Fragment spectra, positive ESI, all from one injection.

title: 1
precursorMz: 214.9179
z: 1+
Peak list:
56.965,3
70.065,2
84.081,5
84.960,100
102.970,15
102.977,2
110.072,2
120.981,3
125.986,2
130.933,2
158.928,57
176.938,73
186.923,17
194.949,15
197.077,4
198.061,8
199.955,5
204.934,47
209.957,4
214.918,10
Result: Reads as inorganic or metal-containing ion. tR 0.2 min.

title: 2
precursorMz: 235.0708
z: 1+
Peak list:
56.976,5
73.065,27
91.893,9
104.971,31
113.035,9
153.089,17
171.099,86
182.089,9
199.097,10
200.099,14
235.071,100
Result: Tentative formulas, best first: C7H17NaO5P+ 0.09. Small ions: 113.035 C4H5N2O2+, 73.065 C4H9O+. tR 0.5 min.

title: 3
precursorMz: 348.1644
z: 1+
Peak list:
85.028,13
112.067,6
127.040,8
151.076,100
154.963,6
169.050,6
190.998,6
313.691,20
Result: Small ions: 169.050 C8H9O4+, 151.076 C9H11O2+, 85.028 C4H5O2+. tR 0.6 min.

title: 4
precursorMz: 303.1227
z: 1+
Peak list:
54.040,5
56.911,5
73.026,6
107.049,8 "C7H7O+ (loss of C10H12O4)"
129.959,7
137.060,100 "C8H9O2+ (loss of C9H10O3)"
167.071,10 "C9H11O3+ (loss of C8H8O2)"
276.875,7
Result: Tentatively 1,3-bis(4-hydroxy-2-methoxyphenyl)propan-1-one, COc1cc(O)ccc1CCC(=O)c1ccc(O)cc1OC (C17H18O5, [M+H]+). Class: Linear 1,3-diarylpropanoids. tR 1.3 min.
Chance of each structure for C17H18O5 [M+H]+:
  1,3-bis(4-hydroxy-2-methoxyphenyl)propan-1-one, COc1cc(O)ccc1CCC(=O)c1ccc(O)cc1OC 0.66
  1,3-bis(2-hydroxy-4-methoxyphenyl)propan-1-one, COc1ccc(CCC(=O)c2ccc(OC)cc2O)c(O)c1 0.03
  something else 0.31

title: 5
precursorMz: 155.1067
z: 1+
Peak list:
55.055,6 "C4H7+ (loss of C5H8O2)"
57.034,6 "C3H5O+ (loss of C6H10O)"
58.066,6
67.055,24 "C5H7+ (loss of C4H8O2)"
69.034,11 "C4H5O+ (loss of C5H10O)"
69.070,8 "C5H9+ (loss of C4H6O2)"
71.050,18 "C4H7O+ (loss of C5H8O)"
72.938,7
79.055,10 "C6H7+ (loss of C3H8O2)"
81.034,8 "C5H5O+ (loss of C4H10O)"
81.070,37 "C6H9+ (loss of C3H6O2)"
83.049,6 "C5H7O+ (loss of C4H8O)"
85.029,7 "C4H5O2+ (loss of C5H10)"
85.065,17 "C5H9O+ (loss of C4H6O)"
91.054,13 "C7H7+ (loss of C2H8O2)"
93.070,24 "C7H9+ (loss of C2H6O2)"
95.049,100 "C6H7O+ (loss of C3H8O)"
95.086,54 "C7H11+ (loss of C2H4O2)"
97.065,53 "C6H9O+ (loss of C3H6O)"
99.044,53 "C5H7O2+ (loss of C4H8)"
107.085,7 "C8H11+ (loss of CH4O2)"
109.029,17
109.065,38 "C7H9O+ (loss of C2H6O)"
109.101,39 "C8H13+ (loss of CH2O2)"
111.044,8 "C6H7O2+ (loss of C3H8)"
111.080,9 "C7H11O+ (loss of C2H4O)"
113.060,12 "C6H9O2+ (loss of C3H6)"
113.964,13
119.086,10 "C9H11+ (loss of 2 H2O)"
123.044,14
127.039,73
127.075,17 "C7H11O2+ (loss of C2H4)"
137.060,24
137.096,22 "C9H13O+ (loss of H2O)"
140.047,36
155.107,63 "C9H15O2+ (precursor)"
Result: Ion C9H15O2+, likely [M+H]+ of C9H14O2; structure open. tR 1.7 min.

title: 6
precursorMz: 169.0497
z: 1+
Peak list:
81.034,6 "C5H5O+ (loss of C3H4O3)"
81.070,5 "C6H9+ (loss of C2O4)"
95.086,4
99.044,2
109.029,31 "C6H5O2+ (loss of C2H4O2)"
109.065,9
111.008,4
111.044,3
123.081,5
126.031,18 "C6H6O3+•"
141.055,100 "C7H9O3+ (loss of CO)"
141.091,9
151.075,2
154.026,5
169.050,54 "C8H9O4+ (precursor)"
Result: Ion C8H9O4+, likely [M+H]+ of C8H8O4; structure open. tR 1.8 min.
Chance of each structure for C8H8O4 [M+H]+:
  2,6-Dimethoxyquinone, COC1=CC(=O)C=C(OC)C1=O 0.30
  2,5-Dimethoxy-1,4-benzoquinone, COC1=CC(=O)C(OC)=CC1=O 0.17
  4,5-dimethoxycyclohexa-3,5-diene-1,2-dione, COC1=CC(=O)C(=O)C=C1OC 0.09
  3,5-dimethoxycyclohexa-3,5-diene-1,2-dione, COC1=CC(=O)C(=O)C(OC)=C1 0.05
  something else 0.39

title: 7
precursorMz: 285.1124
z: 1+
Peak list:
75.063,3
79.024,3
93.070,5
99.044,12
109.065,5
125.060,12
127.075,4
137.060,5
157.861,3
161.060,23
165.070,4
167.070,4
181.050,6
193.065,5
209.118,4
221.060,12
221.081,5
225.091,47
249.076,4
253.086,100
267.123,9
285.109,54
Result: Tentative formulas, best first: C17H17O4+ 0.86. Top candidate: [M+H]+ of C17H16O4. Under C17H17O4+: main product ions: 253.086 C16H13O3+, 225.091 C15H13O2+, 221.081 C12H13O4+, 221.060 C15H9O2+, 193.065 C14H9O+, 181.050 C9H9O4+, 161.060 C10H9O2+, 137.060 C8H9O2+, 125.060 C7H9O2+, 109.065 C7H9O+, 99.044 C5H7O2+, 93.070 C7H9+. Precursor loses CH4O to 253.086, C2H4O2 to 225.091. tR 2.0 min.

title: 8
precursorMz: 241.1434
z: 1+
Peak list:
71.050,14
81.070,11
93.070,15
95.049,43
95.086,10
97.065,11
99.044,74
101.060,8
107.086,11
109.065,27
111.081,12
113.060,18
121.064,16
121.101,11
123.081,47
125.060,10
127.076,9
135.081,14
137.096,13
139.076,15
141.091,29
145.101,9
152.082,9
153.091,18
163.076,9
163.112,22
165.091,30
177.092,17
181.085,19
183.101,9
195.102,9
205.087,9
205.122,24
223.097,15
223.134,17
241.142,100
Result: Tentative formulas, best first: C13H21O4+ 0.90. Top candidate: [M+H]+ of C13H20O4. Under C13H21O4+: main product ions: 223.134 C13H19O3+, 205.122 C13H17O2+, 195.102 C11H15O3+, 183.101 C10H15O3+, 177.092 C11H13O2+, 165.091 C10H13O2+, 163.112 C11H15O+, 163.076 C10H11O2+, 153.091 C9H13O2+, 145.101 C11H13+, 141.091 C8H13O2+, 139.076 C8H11O2+, 137.096 C9H13O+, 135.081 C9H11O+, 127.076 C7H11O2+, 125.060 C7H9O2+, 121.101 C9H13+, 121.064 C8H9O+, 113.060 C6H9O2+, 111.081 C7H11O+, 109.065 C7H9O+, 107.086 C8H11+, 101.060 C5H9O2+, 99.044 C5H7O2+, 97.065 C6H9O+, 95.086 C7H11+, 95.049 C6H7O+, 93.070 C7H9+, 81.070 C6H9+, 71.050 C4H7O+. Precursor loses H2O to 223.134, 2 H2O to 205.122, C2H6O to 195.102, C6H10O4 to 95.086. tR 2.0 min.

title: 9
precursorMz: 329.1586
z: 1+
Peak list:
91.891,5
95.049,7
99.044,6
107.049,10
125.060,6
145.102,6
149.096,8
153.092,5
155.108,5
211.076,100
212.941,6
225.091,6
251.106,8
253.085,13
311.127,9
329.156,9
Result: Small ions: 149.096 C10H13O+, 145.102 C11H13+, 125.060 C7H9O2+, 107.049 C7H7O+, 99.044 C5H7O2+, 95.049 C6H7O+. tR 2.2 min.

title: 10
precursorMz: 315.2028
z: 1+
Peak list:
60.983,3
65.982,4
70.066,4
71.049,4 "C4H7O+"
81.070,6 "C6H9+"
95.049,6 "C6H7O+"
97.065,5 "C6H9O+"
99.044,9 "C5H7O2+"
109.065,8 "C7H9O+"
111.081,8 "C7H11O+"
123.081,6
125.096,5 "C8H13O+ (loss of C6H14N4O3)"
135.080,5
141.091,11 "C8H13O2+ (loss of C6H14N4O2)"
149.060,7 "C9H9O2+ (loss of C5H18N4O2)"
153.018,5 "C7H5O4+ (loss of C7H22N4)"
158.092,7 "C6H12N3O2+ (loss of C8H15NO2)"
175.119,11 "C6H15N4O2+ (loss of C8H12O2)"
212.165,100 "C12H22NO2+ (loss of C2H5N3O2)"
279.124,5
315.204,27 "C14H27N4O4+ (precursor)"
Result: Tentative composition C14H27N4O4+. tR 2.3 min.

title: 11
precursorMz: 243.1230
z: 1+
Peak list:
71.050,10 "C4H7O+ (loss of C8H12O4)"
79.055,11 "C6H7+ (loss of C6H12O5)"
81.070,27 "C6H9+ (loss of C6H10O5)"
93.070,7 "C7H9+ (loss of C5H10O5)"
95.049,53 "C6H7O+ (loss of C6H12O4)"
95.086,34 "C7H11+ (loss of C5H8O5)"
97.065,7 "C6H9O+ (loss of C6H10O4)"
99.044,31 "C5H7O2+ (loss of C7H12O3)"
99.081,8 "C6H11O+ (loss of C6H8O4)"
101.060,10 "C5H9O2+ (loss of C7H10O3)"
105.070,21 "C8H9+ (loss of C4H10O5)"
107.086,22 "C8H11+ (loss of C4H8O5)"
109.065,20 "C7H9O+ (loss of C5H10O4)"
109.101,18 "C8H13+ (loss of C4H6O5)"
119.086,9 "C9H11+ (loss of C3H8O5)"
121.101,11 "C9H13+ (loss of C3H6O5)"
123.081,100
125.096,25 "C8H13O+ (loss of C4H6O4)"
127.076,7 "C7H11O2+ (loss of C5H8O3)"
137.096,9 "C9H13O+ (loss of C3H6O4)"
141.091,23 "C8H13O2+ (loss of C4H6O3)"
143.107,13 "C8H15O2+ (loss of C4H4O3)"
147.117,9 "C11H15+ (loss of CH4O5)"
149.096,44 "C10H13O+ (loss of C2H6O4)"
151.076,34 "C9H11O2+ (loss of C3H8O3)"
153.091,31 "C9H13O2+ (loss of C3H6O3)"
155.070,10 "C8H11O3+ (loss of C4H8O2)"
161.096,6 "C11H13O+ (loss of CH6O4)"
165.128,7 "C11H17O+ (loss of CH2O4)"
167.107,18 "C10H15O2+ (loss of C2H4O3)"
169.086,11 "C9H13O3+ (loss of C3H6O2)"
187.097,13 "C9H15O4+ (loss of C3H4O)"
189.128,8
207.138,46
225.148,12
243.123,20 "C12H19O5+ (precursor)"
Result: Ion C12H19O5+, likely [M+H]+ of C12H18O5; structure open. tR 2.3 min.

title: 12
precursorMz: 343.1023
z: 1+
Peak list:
69.034,4
81.034,10 "C5H5O+"
85.029,6 "C4H5O2+"
97.029,3
97.065,2
99.044,6 "C5H7O2+"
109.028,4 "C6H5O2+"
125.060,2
140.047,8
155.071,6 "C8H11O3+ (loss of C7H8O6)"
163.075,3
171.065,2
181.050,100 "C9H9O4+ (loss of C6H10O5)"
313.960,3
313.990,2
325.093,7 "C15H17O8+ (loss of H2O)"
Result: Tentatively COc1cc(C(=O)OCC2OC(O)C(O)C(O)C2O)cc(OC)c1O or a related isomer (C15H20O10, [M+H-H2O]+). tR 2.3 min.
Chance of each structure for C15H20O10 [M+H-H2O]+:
  COc1cc(C(=O)OCC2OC(O)C(O)C(O)C2O)cc(OC)c1O 0.58
  Benzoic acid + 1O, 2MeO, O-Hex, COc1cc(C(=O)OC2OC(CO)C(O)C(O)C2O)cc(OC)c1O 0.05
  something else 0.37

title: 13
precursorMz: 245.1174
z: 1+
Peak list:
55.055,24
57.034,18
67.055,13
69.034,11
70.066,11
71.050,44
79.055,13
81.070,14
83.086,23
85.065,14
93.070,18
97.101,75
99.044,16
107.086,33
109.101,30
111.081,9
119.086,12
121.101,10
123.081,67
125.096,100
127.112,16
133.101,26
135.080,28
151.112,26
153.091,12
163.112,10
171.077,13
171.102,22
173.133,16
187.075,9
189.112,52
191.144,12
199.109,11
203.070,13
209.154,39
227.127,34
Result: Precursor loses C3H6 to 203.070. Small ions: 173.133 C13H17+, 163.112 C11H15O+, 153.091 C9H13O2+, 151.112 C10H15O+, 135.080 C9H11O+, 133.101 C10H13+, 125.096 C8H13O+, 121.101 C9H13+, 119.086 C9H11+, 111.081 C7H11O+, 109.101 C8H13+, 107.086 C8H11+, 99.044 C5H7O2+, 97.101 C7H13+, 93.070 C7H9+, 85.065 C5H9O+, 83.086 C6H11+, 81.070 C6H9+, 79.055 C6H7+, 71.050 C4H7O+, 70.066 C4H8N+, 69.034 C4H5O+, 67.055 C5H7+. tR 2.5 min.

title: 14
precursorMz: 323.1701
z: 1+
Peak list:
69.034,23 "C4H5O+"
83.049,26 "C5H7O+"
85.065,23 "C5H9O+"
93.070,43 "C7H9+"
95.049,42 "C6H7O+"
95.085,25 "C7H11+"
97.040,44
97.065,24 "C6H9O+"
99.044,65 "C5H7O2+"
105.070,28 "C8H9+"
107.086,49 "C8H11+"
109.065,79 "C7H9O+"
111.080,29 "C7H11O+"
121.101,100 "C9H13+"
123.081,54
125.096,27 "C8H13O+ (loss of C6H14O7)"
127.076,44 "C7H11O2+ (loss of C7H16O6)"
131.086,33 "C10H11+ (loss of C4H16O8)"
135.081,40 "C9H11O+ (loss of C5H16O7)"
137.096,37 "C9H13O+ (loss of C5H14O7)"
139.112,51 "C9H15O+ (loss of C5H12O7)"
145.102,28 "C11H13+ (loss of C3H14O8)"
149.096,60 "C10H13O+ (loss of C4H14O7)"
153.092,48 "C9H13O2+ (loss of C5H14O6)"
161.097,25 "C11H13O+ (loss of C3H14O7)"
165.090,23 "C10H13O2+ (loss of C4H14O6)"
167.107,77 "C10H15O2+ (loss of C4H12O6)"
177.091,24 "C11H13O2+ (loss of C3H14O6)"
183.102,25
185.117,46 "C10H17O3+ (loss of C4H10O5)"
195.103,22 "C11H15O3+ (loss of C3H12O5)"
207.065,42 "C11H11O4+ (loss of C3H16O4)"
207.103,21 "C12H15O3+ (loss of C2H12O5)"
209.080,29 "C11H13O4+ (loss of C3H14O4)"
257.937,21
287.163,23
Result: Ion C14H27O8+, likely [M+H]+ of C14H26O8; structure open. tR 2.5 min.

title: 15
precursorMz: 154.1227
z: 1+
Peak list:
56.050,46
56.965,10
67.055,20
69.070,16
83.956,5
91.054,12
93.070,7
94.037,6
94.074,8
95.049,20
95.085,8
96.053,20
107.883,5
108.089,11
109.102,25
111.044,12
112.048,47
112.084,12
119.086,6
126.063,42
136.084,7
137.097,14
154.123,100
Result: Ion formula C9H16NO+; adduct and structure open. tR 2.5 min.

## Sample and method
Species: Homo sapiens
Mass spectrometer: Q Exactive
Material: skin swab
Data set: Pharm vs Control Skin study
Accession: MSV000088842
